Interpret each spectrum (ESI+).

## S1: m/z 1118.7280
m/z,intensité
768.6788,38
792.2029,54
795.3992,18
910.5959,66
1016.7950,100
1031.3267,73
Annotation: Ion formula probably C60H96N9O11+. Another ion of the same compound would help confirm this. Some main peaks are unassigned, so the spectrum may be mixed. RT = 2393 s CE 35.

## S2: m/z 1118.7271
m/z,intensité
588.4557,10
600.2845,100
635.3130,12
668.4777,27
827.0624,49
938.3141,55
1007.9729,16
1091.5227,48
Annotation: Ion formula probably C60H96N9O11+. Another ion of the same compound would help confirm this. Some main peaks are unassigned, so the spectrum may be mixed. RT = 2379 s CE 35.

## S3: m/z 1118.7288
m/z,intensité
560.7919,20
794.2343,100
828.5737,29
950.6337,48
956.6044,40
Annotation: Ion formula probably C60H96N9O11+. Another ion of the same compound would help confirm this. Some main peaks are unassigned, so the spectrum may be mixed. RT = 2401 s CE 35.

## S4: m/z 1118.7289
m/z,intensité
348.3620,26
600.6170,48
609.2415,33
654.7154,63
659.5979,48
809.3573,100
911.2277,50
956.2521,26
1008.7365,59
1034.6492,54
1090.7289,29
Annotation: Ion formula probably C60H96N9O11+. Another ion of the same compound would help confirm this. RT = 2383 s CE 35.

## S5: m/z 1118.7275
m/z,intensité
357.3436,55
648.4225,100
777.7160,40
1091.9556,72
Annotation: Ion formula probably C60H96N9O11+. Another ion of the same compound would help confirm this. Estimated probability 0.71. RT = 2367 s CE 35.

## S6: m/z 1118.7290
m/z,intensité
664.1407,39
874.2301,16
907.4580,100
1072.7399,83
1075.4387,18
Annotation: Ion formula probably C60H96N9O11+. Another ion of the same compound would help confirm this. Some main peaks are unassigned, so the spectrum may be mixed. RT = 2399 s CE 35.

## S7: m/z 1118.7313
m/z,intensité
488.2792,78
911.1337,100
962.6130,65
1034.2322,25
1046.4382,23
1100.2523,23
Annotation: Ion formula probably C60H96N9O11+. Another ion of the same compound would help confirm this. Some main peaks are unassigned, so the spectrum may be mixed. RT = 2395 s CE 35.

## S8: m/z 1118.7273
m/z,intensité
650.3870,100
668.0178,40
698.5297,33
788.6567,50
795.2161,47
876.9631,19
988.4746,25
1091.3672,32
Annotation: Ion formula probably C60H96N9O11+. Another ion of the same compound would help confirm this. Estimated probability 0.80. RT = 2375 s CE 35.

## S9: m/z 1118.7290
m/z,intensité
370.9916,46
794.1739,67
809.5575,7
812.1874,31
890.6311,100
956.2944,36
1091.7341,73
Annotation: Ion formula probably C60H96N9O11+. Another ion of the same compound would help confirm this. Some main peaks are unassigned, so the spectrum may be mixed. RT = 2381 s CE 35.

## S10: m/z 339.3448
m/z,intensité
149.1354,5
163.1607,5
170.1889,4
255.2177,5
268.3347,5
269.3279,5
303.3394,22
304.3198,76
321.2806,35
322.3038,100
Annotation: Ion formula probably C22H44NO+. The selected precursor is its M+1 isotope peak. RT = 2377 s CE 35.

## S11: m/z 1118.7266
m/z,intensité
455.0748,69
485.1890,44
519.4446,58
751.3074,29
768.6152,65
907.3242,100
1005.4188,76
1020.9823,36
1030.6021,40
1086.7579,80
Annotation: Ion formula probably C60H96N9O11+. Another ion of the same compound would help confirm this. Estimated probability 0.83. RT = 2391 s CE 35.

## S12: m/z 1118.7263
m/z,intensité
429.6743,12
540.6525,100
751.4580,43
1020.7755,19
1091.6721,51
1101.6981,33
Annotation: Ion formula probably C60H96N9O11+. Another ion of the same compound would help confirm this. Some main peaks are unassigned, so the spectrum may be mixed. RT = 2373 s CE 35.

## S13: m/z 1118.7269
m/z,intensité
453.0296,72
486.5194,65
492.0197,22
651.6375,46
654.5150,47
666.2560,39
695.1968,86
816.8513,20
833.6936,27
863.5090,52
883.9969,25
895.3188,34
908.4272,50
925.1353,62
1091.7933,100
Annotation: Ion formula probably C60H96N9O11+. Another ion of the same compound would help confirm this. Some main peaks are unassigned, so the spectrum may be mixed. RT = 2363 s CE 35.

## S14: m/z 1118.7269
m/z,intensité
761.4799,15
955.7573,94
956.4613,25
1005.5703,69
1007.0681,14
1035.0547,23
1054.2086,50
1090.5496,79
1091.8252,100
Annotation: Ion formula probably C60H96N9O11+. Another ion of the same compound would help confirm this. Some main peaks are unassigned, so the spectrum may be mixed. RT = 2377 s CE 35.

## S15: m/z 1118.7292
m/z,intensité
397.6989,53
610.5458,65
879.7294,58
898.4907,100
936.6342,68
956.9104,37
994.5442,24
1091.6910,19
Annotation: Ion formula probably C60H96N9O11+. Another ion of the same compound would help confirm this. RT = 2365 s CE 35.

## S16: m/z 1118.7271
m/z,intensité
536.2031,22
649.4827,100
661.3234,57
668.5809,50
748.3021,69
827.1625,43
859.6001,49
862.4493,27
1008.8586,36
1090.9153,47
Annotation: Ion formula probably C60H96N9O11+. Another ion of the same compound would help confirm this. Estimated probability 0.79. RT = 2371 s CE 35.

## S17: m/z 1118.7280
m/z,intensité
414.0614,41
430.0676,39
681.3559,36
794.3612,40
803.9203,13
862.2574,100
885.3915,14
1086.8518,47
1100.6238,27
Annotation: Ion formula probably C60H96N9O11+. Another ion of the same compound would help confirm this. Some main peaks are unassigned, so the spectrum may be mixed. RT = 2361 s CE 35.

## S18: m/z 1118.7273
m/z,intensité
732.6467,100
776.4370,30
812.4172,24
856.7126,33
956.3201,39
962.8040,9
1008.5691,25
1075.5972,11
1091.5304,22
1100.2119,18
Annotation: Ion formula probably C60H96N9O11+. Another ion of the same compound would help confirm this. Estimated probability 0.72. RT = 2389 s CE 35.

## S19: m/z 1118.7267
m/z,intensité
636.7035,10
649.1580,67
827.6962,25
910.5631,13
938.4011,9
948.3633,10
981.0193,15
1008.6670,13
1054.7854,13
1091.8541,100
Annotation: Ion formula probably C60H96N9O11+. Another ion of the same compound would help confirm this. Some main peaks are unassigned, so the spectrum may be mixed. RT = 2385 s CE 35.

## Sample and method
Organism listed for the study: Brassica oleracea var. capitata
MS platform: LTQ-FT (Thermo Fisher Scientific)
Run details: organism: Brassica oleracea var. capitata; tissue: leaf; cultivar: K7-705
Data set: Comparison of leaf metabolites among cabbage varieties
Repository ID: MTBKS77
